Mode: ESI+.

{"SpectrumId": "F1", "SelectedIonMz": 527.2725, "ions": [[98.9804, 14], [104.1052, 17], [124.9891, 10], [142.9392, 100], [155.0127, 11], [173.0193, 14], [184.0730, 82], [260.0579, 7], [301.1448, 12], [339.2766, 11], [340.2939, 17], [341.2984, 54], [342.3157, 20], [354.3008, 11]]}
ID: Fragments with one fitting formula: 104.1052 C5H14NO+. Observed at 400 s.

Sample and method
Source given for the study: animalia
Mass spectrometer: maXis
Preparation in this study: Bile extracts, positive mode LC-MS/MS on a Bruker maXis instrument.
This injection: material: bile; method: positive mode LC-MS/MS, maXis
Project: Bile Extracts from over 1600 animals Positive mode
